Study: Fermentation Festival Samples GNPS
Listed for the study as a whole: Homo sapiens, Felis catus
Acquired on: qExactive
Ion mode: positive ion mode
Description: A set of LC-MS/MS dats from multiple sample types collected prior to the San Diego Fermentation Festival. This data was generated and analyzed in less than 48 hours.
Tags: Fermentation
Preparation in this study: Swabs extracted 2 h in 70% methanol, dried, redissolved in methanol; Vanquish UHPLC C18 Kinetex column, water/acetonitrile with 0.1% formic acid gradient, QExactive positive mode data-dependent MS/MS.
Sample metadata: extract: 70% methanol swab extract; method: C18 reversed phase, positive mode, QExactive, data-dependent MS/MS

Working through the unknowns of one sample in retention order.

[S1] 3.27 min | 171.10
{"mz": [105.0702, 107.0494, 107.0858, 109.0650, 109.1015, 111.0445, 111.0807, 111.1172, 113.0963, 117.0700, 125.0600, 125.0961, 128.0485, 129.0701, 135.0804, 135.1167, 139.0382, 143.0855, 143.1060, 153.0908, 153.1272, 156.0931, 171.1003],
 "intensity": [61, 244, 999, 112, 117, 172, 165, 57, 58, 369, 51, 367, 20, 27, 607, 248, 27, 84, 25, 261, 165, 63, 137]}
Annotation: By mass alone: 125.0961 C8H13O+, 125.0600 C7H9O2+, 113.0963 C7H13O+, 111.1172 C8H15+, 111.0807 C7H11O+, 111.0445 C6H7O2+, 109.1015 C8H13+, 109.0650 C7H9O+, 107.0858 C8H11+.

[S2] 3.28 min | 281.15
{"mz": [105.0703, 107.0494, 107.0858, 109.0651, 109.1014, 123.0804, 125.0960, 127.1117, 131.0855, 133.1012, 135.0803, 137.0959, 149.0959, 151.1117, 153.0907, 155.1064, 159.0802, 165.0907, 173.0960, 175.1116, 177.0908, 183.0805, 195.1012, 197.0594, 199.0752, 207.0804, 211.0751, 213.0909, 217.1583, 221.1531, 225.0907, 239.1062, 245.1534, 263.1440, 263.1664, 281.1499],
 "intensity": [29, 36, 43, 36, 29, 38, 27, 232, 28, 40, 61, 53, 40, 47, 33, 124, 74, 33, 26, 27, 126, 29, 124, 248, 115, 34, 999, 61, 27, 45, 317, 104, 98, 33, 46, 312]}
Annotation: By mass alone: 155.1064 C9H15O2+, 137.0959 C9H13O+, 135.0803 C9H11O+, 127.1117 C8H15O+.

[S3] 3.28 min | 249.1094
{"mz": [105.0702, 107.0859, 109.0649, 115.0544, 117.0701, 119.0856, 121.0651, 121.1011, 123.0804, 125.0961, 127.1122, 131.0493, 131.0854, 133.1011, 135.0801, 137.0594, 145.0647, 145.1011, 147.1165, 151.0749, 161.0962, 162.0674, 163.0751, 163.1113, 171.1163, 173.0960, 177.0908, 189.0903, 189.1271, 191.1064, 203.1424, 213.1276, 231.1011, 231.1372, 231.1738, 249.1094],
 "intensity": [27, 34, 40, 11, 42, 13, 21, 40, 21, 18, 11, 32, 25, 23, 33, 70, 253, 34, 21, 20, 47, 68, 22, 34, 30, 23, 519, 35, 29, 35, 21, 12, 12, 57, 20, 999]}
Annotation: By mass alone: 109.0649 C7H9O+, 107.0859 C8H11+, 105.0702 C8H9+.

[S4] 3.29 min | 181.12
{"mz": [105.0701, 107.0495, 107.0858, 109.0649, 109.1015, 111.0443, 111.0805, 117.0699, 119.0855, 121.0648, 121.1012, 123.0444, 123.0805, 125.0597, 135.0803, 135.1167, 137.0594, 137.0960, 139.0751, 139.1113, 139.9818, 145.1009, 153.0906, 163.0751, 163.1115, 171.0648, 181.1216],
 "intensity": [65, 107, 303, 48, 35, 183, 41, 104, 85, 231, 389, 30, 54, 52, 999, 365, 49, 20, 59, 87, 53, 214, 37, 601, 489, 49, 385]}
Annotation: By mass alone: 135.0803 C9H11O+, 123.0805 C8H11O+, 121.0648 C8H9O+, 107.0858 C8H11+, 107.0495 C7H7O+, 105.0701 C8H9+.

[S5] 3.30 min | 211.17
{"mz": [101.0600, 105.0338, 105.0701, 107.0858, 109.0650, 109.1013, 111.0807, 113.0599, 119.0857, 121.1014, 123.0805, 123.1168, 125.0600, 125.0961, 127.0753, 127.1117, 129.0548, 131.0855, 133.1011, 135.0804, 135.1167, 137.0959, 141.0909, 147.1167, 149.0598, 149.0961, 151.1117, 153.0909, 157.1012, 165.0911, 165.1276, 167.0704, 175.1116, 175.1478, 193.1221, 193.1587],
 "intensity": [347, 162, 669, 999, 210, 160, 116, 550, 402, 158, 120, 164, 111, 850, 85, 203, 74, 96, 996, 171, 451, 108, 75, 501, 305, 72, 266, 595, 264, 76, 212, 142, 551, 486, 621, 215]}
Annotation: By mass alone: 165.1276 C11H17O+, 151.1117 C10H15O+, 141.0909 C8H13O2+, 137.0959 C9H13O+, 135.1167 C10H15+, 127.1117 C8H15O+, 127.0753 C7H11O2+, 125.0961 C8H13O+, 125.0600 C7H9O2+, 123.1168 C9H15+, 123.0805 C8H11O+, 113.0599 C6H9O2+, 111.0807 C7H11O+, 109.1013 C8H13+, 109.0650 C7H9O+, 107.0858 C8H11+, 101.0600 C5H9O2+.

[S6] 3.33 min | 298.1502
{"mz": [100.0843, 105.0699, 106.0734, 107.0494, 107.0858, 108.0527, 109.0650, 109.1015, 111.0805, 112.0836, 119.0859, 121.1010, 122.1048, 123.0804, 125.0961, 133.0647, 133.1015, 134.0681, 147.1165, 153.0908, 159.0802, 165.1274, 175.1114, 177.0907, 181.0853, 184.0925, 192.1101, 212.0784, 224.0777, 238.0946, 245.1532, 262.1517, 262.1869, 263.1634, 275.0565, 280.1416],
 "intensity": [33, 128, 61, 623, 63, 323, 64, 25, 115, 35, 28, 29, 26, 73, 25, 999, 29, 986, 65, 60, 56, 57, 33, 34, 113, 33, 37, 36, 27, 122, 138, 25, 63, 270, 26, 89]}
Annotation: Ion formula probably C19H21O3+. The selected precursor is its M+1 isotope peak.

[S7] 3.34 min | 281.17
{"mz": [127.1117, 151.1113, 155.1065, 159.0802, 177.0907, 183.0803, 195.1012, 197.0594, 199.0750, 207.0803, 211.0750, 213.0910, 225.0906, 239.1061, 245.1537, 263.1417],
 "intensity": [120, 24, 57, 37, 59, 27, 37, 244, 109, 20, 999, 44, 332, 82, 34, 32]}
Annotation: By mass alone: 127.1117 C8H15O+.

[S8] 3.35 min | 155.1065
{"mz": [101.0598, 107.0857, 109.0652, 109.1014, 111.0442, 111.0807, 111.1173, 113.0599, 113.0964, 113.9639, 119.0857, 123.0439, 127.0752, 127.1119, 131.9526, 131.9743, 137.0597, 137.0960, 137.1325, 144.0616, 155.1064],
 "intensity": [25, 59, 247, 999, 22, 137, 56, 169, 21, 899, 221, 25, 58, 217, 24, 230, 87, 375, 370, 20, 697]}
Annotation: By mass alone: 137.0960 C9H13O+, 127.1119 C8H15O+, 127.0752 C7H11O2+, 113.0599 C6H9O2+, 111.1173 C8H15+, 111.0807 C7H11O+, 109.1014 C8H13+, 109.0652 C7H9O+, 107.0857 C8H11+.

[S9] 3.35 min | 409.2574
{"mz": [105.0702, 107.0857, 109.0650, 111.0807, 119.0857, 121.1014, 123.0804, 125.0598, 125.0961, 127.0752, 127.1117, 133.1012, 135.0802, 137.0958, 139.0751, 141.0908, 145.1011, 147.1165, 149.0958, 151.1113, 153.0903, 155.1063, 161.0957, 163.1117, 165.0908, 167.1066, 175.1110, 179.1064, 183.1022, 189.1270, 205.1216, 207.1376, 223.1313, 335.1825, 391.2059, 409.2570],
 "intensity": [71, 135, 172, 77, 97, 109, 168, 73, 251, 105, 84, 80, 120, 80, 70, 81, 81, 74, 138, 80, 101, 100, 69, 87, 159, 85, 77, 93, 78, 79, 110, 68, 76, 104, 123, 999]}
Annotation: By mass alone: 163.1117 C11H15O+, 149.0958 C10H13O+, 147.1165 C11H15+, 145.1011 C11H13+, 141.0908 C8H13O2+, 137.0958 C9H13O+, 135.0802 C9H11O+, 133.1012 C10H13+, 127.1117 C8H15O+, 127.0752 C7H11O2+, 125.0961 C8H13O+, 125.0598 C7H9O2+, 123.0804 C8H11O+, 119.0857 C9H11+, 111.0807 C7H11O+, 109.0650 C7H9O+, 107.0857 C8H11+, 105.0702 C8H9+.

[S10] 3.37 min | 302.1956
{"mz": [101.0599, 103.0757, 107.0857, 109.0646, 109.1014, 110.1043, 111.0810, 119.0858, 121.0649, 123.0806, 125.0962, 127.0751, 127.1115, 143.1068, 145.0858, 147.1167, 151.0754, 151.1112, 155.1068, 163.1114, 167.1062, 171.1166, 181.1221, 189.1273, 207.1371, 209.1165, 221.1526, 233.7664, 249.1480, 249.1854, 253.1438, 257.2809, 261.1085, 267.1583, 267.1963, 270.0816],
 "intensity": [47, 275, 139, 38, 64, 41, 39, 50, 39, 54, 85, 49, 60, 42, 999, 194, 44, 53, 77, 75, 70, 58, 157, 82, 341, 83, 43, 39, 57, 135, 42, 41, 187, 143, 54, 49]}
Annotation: By mass alone: 155.1068 C9H15O2+, 145.0858 C7H13O3+, 127.1115 C8H15O+, 125.0962 C8H13O+, 123.0806 C8H11O+, 109.1014 C8H13+, 107.0857 C8H11+, 103.0757 C5H11O2+.

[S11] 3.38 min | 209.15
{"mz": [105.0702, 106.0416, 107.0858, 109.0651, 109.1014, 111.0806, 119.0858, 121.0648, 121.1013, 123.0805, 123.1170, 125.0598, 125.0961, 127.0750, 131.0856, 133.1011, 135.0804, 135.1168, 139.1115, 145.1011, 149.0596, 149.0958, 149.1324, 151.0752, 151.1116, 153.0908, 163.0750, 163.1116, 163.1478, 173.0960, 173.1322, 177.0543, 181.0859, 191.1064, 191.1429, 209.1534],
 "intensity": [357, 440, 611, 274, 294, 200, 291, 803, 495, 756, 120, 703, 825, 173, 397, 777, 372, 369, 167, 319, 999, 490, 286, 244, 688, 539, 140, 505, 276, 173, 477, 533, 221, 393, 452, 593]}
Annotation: Not annotated.

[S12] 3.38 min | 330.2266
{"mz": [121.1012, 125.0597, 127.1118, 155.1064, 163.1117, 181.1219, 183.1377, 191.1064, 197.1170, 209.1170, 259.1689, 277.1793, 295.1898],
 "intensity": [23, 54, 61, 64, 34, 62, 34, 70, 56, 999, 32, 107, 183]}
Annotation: By mass alone: 155.1064 C9H15O2+, 127.1118 C8H15O+, 125.0597 C7H9O2+.

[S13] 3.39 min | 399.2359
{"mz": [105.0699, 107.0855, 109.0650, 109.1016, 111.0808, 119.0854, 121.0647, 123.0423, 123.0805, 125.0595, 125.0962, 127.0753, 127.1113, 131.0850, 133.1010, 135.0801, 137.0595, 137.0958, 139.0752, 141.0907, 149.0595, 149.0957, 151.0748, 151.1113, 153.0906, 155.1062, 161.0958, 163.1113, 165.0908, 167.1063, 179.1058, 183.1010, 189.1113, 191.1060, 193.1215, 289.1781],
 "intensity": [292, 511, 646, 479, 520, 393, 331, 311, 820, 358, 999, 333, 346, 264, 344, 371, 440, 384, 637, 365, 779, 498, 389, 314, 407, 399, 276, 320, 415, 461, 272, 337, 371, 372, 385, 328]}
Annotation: By mass alone: 133.1010 C10H13+, 131.0850 C10H11+, 127.0753 C7H11O2+, 125.0962 C8H13O+, 125.0595 C7H9O2+, 123.0805 C8H11O+, 121.0647 C8H9O+, 119.0854 C9H11+, 111.0808 C7H11O+, 109.1016 C8H13+, 109.0650 C7H9O+, 107.0855 C8H11+, 105.0699 C8H9+.

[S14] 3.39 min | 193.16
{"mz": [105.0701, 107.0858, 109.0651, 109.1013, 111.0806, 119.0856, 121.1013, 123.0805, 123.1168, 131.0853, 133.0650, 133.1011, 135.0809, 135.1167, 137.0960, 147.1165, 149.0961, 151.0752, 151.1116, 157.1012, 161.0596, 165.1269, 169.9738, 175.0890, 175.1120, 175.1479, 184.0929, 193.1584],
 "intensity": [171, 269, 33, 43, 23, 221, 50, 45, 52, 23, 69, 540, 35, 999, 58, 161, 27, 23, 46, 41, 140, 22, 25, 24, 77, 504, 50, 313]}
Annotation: By mass alone: 147.1165 C11H15+, 137.0960 C9H13O+, 135.1167 C10H15+, 133.1011 C10H13+, 123.1168 C9H15+, 119.0856 C9H11+, 107.0858 C8H11+, 105.0701 C8H9+.

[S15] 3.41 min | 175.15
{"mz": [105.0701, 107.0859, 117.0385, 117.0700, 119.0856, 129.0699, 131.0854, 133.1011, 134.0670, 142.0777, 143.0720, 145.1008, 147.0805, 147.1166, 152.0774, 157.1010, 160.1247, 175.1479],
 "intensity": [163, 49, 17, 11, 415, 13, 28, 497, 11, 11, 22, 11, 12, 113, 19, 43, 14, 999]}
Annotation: By mass alone: 133.1011 C10H13+, 119.0856 C9H11+, 107.0859 C8H11+, 105.0701 C8H9+.
